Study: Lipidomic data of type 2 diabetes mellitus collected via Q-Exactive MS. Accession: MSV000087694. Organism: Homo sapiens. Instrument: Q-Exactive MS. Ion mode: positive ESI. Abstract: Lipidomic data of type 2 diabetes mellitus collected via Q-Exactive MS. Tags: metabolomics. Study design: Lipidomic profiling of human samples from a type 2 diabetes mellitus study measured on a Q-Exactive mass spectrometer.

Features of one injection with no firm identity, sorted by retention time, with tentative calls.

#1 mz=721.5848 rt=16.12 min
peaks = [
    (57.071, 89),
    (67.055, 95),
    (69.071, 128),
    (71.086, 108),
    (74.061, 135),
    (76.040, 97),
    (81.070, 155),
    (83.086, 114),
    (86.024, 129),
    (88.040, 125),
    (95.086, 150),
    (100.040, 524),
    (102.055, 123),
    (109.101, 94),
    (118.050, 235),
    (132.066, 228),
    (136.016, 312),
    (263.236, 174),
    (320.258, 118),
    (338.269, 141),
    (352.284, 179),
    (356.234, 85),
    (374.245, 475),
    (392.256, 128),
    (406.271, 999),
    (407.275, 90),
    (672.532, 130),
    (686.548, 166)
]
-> Small ions: 132.066 C5H10NO3+, 118.050 C4H8NO3+, 109.101 C8H13+, 102.055 C4H8NO2+, 100.040 C4H6NO2+, 95.086 C7H11+, 88.040 C3H6NO2+, 86.024 C3H4NO2+, 83.086 C6H11+, 81.070 C6H9+, 76.040 C2H6NO2+, 74.061 C3H8NO+, 71.086 C5H11+. No confident formula. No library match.

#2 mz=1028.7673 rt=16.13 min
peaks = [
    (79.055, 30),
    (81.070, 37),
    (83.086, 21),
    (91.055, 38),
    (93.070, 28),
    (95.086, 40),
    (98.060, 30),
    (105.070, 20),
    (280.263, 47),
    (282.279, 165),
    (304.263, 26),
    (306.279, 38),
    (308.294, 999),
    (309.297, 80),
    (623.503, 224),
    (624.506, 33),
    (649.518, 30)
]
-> Best ion formula, uncertain: C61H107NO9P+.

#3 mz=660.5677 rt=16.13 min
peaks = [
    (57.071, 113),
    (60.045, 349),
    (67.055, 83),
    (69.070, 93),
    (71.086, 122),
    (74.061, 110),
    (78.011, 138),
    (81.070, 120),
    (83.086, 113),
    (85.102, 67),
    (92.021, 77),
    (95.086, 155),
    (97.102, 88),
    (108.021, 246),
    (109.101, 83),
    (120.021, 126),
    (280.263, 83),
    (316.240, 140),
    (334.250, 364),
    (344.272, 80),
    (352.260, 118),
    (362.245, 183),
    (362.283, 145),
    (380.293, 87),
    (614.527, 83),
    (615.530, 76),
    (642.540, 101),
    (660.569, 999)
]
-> Neutral losses: C2H6O to 614.527. Small ions: 109.101 C8H13+, 97.102 C7H13+, 95.086 C7H11+, 85.102 C6H13+, 83.086 C6H11+, 81.070 C6H9+, 74.061 C3H8NO+, 71.086 C5H11+, 69.070 C5H9+, 67.055 C5H7+. No confident formula. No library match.

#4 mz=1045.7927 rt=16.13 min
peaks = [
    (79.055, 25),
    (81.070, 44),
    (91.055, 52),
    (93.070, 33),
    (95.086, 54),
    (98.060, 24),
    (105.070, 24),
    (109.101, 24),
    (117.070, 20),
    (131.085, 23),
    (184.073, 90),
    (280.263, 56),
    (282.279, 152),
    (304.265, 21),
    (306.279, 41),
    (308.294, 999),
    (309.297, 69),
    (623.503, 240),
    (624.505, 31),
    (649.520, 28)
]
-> Small ions: 95.086 C7H11+, 91.055 C7H7+. No confident formula. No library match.

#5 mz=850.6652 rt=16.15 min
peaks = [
    (60.082, 35),
    (81.070, 23),
    (86.097, 215, "C5H12N+"),
    (95.086, 20),
    (125.000, 103, "C2H6O4P+"),
    (146.982, 24),
    (184.073, 999, "C5H15NO4P+"),
    (666.615, 32),
    (667.619, 24),
    (850.673, 145, "C50H93NO7P+ (precursor)")
]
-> Likely the lipid PC O-42:5 (C50H92NO7P, [M+H]+). Confidence 0.89.

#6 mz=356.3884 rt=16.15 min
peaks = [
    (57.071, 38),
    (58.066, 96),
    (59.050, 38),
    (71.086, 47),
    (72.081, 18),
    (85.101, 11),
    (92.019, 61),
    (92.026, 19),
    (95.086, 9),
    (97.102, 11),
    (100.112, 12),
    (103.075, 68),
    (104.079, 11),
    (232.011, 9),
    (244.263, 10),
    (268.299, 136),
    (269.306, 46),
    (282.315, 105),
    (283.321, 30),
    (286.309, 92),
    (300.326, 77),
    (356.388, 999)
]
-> Best ion formula, uncertain: C23H50NO+.

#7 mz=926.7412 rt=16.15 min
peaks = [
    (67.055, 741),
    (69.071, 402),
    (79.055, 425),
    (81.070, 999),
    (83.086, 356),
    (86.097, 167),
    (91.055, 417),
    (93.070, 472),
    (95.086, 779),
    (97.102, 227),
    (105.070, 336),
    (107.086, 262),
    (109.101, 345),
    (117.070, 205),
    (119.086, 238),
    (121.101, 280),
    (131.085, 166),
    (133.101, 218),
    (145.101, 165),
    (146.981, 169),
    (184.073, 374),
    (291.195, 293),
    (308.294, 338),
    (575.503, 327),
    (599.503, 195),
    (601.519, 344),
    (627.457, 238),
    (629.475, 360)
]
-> Small ions: 133.101 C10H13+, 121.101 C9H13+, 119.086 C9H11+, 117.070 C9H9+, 109.101 C8H13+, 107.086 C8H11+, 105.070 C8H9+, 97.102 C7H13+, 95.086 C7H11+, 93.070 C7H9+, 91.055 C7H7+, 86.097 C5H12N+, 83.086 C6H11+, 81.070 C6H9+, 79.055 C6H7+, 69.071 C5H9+, 67.055 C5H7+. Often a marker: 91.055 (benzyl or tropylium); isomers are possible. No confident formula. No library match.

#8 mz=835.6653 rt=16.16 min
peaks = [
    (60.081, 36),
    (71.073, 27),
    (73.047, 39),
    (86.097, 291, "C5H12N+"),
    (87.100, 25),
    (91.058, 40),
    (125.000, 105),
    (146.982, 77, "C2H5NaO4P+"),
    (184.073, 999),
    (185.077, 130),
    (186.077, 23),
    (355.070, 21),
    (356.069, 22),
    (357.066, 21),
    (652.599, 123),
    (653.599, 20),
    (776.591, 45),
    (835.668, 140, "C47H93N2NaO6P+ (precursor)")
]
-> Best ion formula, uncertain: C47H93N2NaO6P+. Confidence 0.69.

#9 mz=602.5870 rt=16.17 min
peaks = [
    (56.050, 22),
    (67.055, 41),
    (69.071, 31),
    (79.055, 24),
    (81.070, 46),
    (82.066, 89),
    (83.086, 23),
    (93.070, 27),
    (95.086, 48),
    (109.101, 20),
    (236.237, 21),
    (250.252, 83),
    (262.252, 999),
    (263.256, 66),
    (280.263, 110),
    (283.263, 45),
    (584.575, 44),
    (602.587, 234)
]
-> Ion formula C40H76NO2+; adduct and structure open.

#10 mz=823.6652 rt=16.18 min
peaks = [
    (67.055, 24),
    (69.071, 27),
    (71.074, 95),
    (79.055, 24),
    (81.071, 32),
    (83.086, 26),
    (86.097, 696, "C5H12N+"),
    (87.100, 18),
    (93.070, 22),
    (95.086, 23),
    (146.982, 629, "C2H5NaO4P+"),
    (184.073, 75),
    (264.270, 24),
    (378.371, 40, "C23H49NNaO+"),
    (600.606, 44, "C39H79NNaO+"),
    (640.599, 821),
    (641.601, 138),
    (764.592, 365, "C43H84NNaO6P+ (loss of C3H9N)"),
    (765.595, 60),
    (823.665, 999, "C46H93N2NaO6P+ (precursor)")
]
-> Ion formula C46H93N2NaO6P+; adduct and structure open. Class: Sphingolipids. Confidence 0.98.

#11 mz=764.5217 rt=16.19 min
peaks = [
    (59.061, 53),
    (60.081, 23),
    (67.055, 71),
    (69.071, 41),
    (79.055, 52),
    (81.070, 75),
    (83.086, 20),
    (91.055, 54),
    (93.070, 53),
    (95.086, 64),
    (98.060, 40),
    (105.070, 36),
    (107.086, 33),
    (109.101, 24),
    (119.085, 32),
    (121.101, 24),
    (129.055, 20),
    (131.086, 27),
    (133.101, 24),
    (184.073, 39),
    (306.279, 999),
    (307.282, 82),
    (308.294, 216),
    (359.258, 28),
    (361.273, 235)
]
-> Best ion formula, uncertain: C43H75NO8P+.

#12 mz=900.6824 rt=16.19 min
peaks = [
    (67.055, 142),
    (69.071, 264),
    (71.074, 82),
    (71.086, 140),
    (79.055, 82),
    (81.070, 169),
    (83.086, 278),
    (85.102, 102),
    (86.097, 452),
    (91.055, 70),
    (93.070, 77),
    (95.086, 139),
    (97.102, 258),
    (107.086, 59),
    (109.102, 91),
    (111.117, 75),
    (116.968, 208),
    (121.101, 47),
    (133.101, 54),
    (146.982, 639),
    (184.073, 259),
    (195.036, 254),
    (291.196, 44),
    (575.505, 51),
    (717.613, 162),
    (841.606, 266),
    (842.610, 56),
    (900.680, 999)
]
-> Small ions: 133.101 C10H13+, 121.101 C9H13+, 111.117 C8H15+, 109.102 C8H13+, 107.086 C8H11+, 97.102 C7H13+, 95.086 C7H11+, 93.070 C7H9+, 91.055 C7H7+, 86.097 C5H12N+, 85.102 C6H13+, 83.086 C6H11+, 81.070 C6H9+, 79.055 C6H7+, 71.086 C5H11+, 69.071 C5H9+, 67.055 C5H7+. No confident formula. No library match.

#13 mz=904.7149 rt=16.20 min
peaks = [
    (86.097, 184, "C5H12N+"),
    (125.000, 109, "C2H6O4P+"),
    (184.073, 999, "C5H15NO4P+"),
    (904.714, 119, "C54H99NO7P+ (precursor)")
]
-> Ion C54H99NO7P+, likely [M+H]+ of C54H98NO7P; structure open. Confidence 0.88.

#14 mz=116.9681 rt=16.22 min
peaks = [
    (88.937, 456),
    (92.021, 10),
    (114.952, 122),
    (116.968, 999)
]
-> Reads as inorganic or metal-containing ion. Confidence 0.80.

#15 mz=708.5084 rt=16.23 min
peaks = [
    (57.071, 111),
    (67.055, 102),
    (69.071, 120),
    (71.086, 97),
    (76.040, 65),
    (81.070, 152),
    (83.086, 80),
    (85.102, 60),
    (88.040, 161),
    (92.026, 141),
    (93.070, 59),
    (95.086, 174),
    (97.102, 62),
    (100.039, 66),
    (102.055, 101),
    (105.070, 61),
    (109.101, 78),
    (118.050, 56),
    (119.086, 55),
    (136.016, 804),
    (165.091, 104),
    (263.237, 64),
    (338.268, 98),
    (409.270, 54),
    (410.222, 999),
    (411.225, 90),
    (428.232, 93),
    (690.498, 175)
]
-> Small ions: 119.086 C9H11+, 118.050 C4H8NO3+, 109.101 C8H13+, 105.070 C8H9+, 102.055 C4H8NO2+, 100.039 C4H6NO2+, 97.102 C7H13+, 95.086 C7H11+, 93.070 C7H9+, 88.040 C3H6NO2+, 85.102 C6H13+, 83.086 C6H11+, 81.070 C6H9+, 76.040 C2H6NO2+, 71.086 C5H11+, 69.071 C5H9+, 67.055 C5H7+. No confident formula. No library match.

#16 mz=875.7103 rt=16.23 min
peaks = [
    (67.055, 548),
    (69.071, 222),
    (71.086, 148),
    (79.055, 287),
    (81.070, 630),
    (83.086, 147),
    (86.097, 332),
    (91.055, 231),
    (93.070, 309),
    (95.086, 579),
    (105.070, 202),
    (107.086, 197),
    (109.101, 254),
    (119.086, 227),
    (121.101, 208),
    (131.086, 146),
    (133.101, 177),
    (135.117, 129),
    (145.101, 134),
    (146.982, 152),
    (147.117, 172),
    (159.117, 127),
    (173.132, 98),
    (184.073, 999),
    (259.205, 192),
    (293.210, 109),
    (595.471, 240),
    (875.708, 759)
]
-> Small ions: 159.117 C12H15+, 145.101 C11H13+, 135.117 C10H15+, 133.101 C10H13+, 131.086 C10H11+, 121.101 C9H13+, 119.086 C9H11+, 109.101 C8H13+, 107.086 C8H11+, 105.070 C8H9+, 95.086 C7H11+, 93.070 C7H9+, 91.055 C7H7+, 86.097 C5H12N+, 83.086 C6H11+, 81.070 C6H9+, 79.055 C6H7+, 71.086 C5H11+, 69.071 C5H9+, 67.055 C5H7+. Often a marker: 91.055 (benzyl or tropylium); isomers are possible. No confident formula. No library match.

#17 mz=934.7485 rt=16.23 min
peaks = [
    (67.055, 826, "C5H7+"),
    (69.071, 310, "C5H9+"),
    (79.055, 445, "C6H7+"),
    (81.070, 999, "C6H9+"),
    (83.086, 232, "C6H11+"),
    (91.055, 449, "C7H7+"),
    (93.070, 469, "C7H9+"),
    (95.086, 758, "C7H11+"),
    (97.102, 150, "C7H13+"),
    (105.070, 330, "C8H9+"),
    (107.086, 268, "C8H11+"),
    (109.101, 350, "C8H13+"),
    (117.070, 204, "C9H9+"),
    (119.086, 285, "C9H11+"),
    (121.101, 305, "C9H13+"),
    (123.117, 158, "C9H15+"),
    (129.070, 213, "C10H9+"),
    (131.085, 251, "C10H11+"),
    (133.101, 224, "C10H13+"),
    (135.116, 180, "C10H15+"),
    (143.085, 165, "C11H11+"),
    (145.101, 158, "C11H13+"),
    (147.117, 152, "C11H15+"),
    (199.148, 172, "C15H19+"),
    (573.487, 461, "C35H66NaO4+"),
    (599.503, 747),
    (619.471, 180, "C39H64NaO4+"),
    (899.709, 335)
]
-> Best ion formula, uncertain: C57H101NNaO7+. This ion alone may not settle the call. Confidence 0.59.

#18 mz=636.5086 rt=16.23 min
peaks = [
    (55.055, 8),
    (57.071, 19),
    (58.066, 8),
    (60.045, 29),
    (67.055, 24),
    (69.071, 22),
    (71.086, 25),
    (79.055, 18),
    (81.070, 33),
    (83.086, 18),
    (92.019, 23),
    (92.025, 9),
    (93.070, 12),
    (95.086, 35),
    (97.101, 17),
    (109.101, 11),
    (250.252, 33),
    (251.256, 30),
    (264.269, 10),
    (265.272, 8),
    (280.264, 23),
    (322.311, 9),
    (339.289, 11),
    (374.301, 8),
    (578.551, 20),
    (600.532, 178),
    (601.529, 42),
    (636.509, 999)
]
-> Small ions: 109.101 C8H13+, 97.101 C7H13+, 95.086 C7H11+, 93.070 C7H9+, 83.086 C6H11+, 81.070 C6H9+, 79.055 C6H7+, 71.086 C5H11+, 69.071 C5H9+, 67.055 C5H7+, 60.045 C2H6NO+. No confident formula. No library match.

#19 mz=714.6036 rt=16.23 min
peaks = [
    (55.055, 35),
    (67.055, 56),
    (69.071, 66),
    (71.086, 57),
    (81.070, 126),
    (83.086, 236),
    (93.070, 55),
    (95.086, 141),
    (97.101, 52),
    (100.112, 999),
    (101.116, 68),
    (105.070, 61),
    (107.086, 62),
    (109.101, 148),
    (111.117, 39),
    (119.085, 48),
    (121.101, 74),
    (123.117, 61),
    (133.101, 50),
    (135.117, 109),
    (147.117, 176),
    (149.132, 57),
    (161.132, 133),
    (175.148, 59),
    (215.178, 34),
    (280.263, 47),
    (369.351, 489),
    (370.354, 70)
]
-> Small ions: 135.117 C10H15+, 133.101 C10H13+, 123.117 C9H15+, 121.101 C9H13+, 109.101 C8H13+, 107.086 C8H11+, 105.070 C8H9+, 100.112 C6H14N+, 97.101 C7H13+, 95.086 C7H11+, 93.070 C7H9+, 83.086 C6H11+, 81.070 C6H9+, 71.086 C5H11+, 69.071 C5H9+, 67.055 C5H7+. No confident formula. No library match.
